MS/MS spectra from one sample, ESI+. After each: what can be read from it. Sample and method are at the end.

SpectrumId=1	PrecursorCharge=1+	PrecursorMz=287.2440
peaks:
70.065 | 667 C4H8N+
84.081 | 799 C5H10N+
100.076 | 10000 C5H10NO+ (C9H21N3O lost)
154.942 | 802
171.149 | 9380 C9H19N2O+ (C5H12N2O lost)
172.952 | 1049
196.952 | 742
214.963 | 2201
269.234 | 454 C14H29N4O+ (H2O lost)
287.244 | 1788 precursor
Call: Likely N1,N12-Diacetylspermine, CC(=O)NCCCNCCCCNCCCNC(C)=O (C14H30N4O2, [M+H]+). Class: Carboximidic acids and derivatives. RT 17 s.
Possible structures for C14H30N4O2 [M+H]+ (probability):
N1,N12-Diacetylspermine, CC(=O)NCCCNCCCCNCCCNC(C)=O (0.70)
none of these (0.30)

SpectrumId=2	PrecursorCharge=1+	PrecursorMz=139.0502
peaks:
56.965 | 1503
81.045 | 2476 C4H5N2+ (C2H2O2 lost)
93.045 | 1490 C5H5N2+ (CH2O2 lost)
95.060 | 2186 C5H7N2+ (CO2 lost)
96.044 | 5698 C5H6NO+ (HNCO lost)
98.975 | 1272
121.040 | 9946 C6H5N2O+ (H2O lost)
122.071 | 1750
133.035 | 1118
139.050 | 10000 precursor
Call: Tentatively Urocanic acid, O=C(O)C=Cc1cnc[nH]1 (C6H6N2O2, [M+H]+). RT 18 s.
Possible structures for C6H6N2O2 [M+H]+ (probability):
Urocanic acid, O=C(O)C=Cc1cnc[nH]1 (0.66)
none of these (0.34)

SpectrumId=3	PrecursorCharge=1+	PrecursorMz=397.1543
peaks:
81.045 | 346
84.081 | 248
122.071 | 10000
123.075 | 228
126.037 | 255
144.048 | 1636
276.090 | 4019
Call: Small ions: 122.071 C6H8N3+. Ranked ion formulas (unconfirmed): C17H25N4O5S+ (score 0.28, explains 95%). RT 18 s.

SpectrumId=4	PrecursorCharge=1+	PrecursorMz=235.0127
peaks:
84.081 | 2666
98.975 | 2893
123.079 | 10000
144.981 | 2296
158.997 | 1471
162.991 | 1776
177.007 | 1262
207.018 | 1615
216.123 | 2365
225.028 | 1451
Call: Likely metal adduct ion. RT 19 s.

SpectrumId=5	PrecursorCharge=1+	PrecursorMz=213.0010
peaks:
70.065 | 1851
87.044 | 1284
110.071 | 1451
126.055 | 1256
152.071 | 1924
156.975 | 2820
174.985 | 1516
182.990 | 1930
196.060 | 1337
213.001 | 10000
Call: Mass differences fit CH2O to 182.990. RT 19 s.

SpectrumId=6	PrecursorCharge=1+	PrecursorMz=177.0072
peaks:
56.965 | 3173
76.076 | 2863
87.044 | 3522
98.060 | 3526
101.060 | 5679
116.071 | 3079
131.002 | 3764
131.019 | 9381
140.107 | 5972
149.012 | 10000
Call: Probably not a sample metabolite as such: calcium adduct ion, CaC4H9O5+. This scan alone may not settle the call. RT 19 s.

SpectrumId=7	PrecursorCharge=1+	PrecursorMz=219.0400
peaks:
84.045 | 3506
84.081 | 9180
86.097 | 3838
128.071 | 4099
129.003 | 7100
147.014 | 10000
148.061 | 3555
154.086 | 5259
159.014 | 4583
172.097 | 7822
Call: Not annotated. RT 19 s.

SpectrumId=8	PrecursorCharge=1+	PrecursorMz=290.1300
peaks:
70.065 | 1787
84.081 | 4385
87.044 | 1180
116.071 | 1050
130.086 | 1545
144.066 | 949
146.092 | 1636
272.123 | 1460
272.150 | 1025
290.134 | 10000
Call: Small ions: 87.044 C4H7O2+, 84.081 C5H10N+, 70.065 C4H8N+. Possible markers: 84.081 (lysine or pipecolate immonium), 70.065 (proline immonium). RT 20 s.

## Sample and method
Sample origin: Mus musculus
Instrument: Q Exactive
Sample metadata: material: stool; strain: C57BL/6N; treatment: BBS (control); extract: methanol-water (1:1); time: pre sleep deprivation; method: C18 reverse phase, positive mode, Q Exactive; latitude and longitude as deposited: 42.06 N, 87.67 W; sleep: ad libitum
Study: ONR Primary - Stool
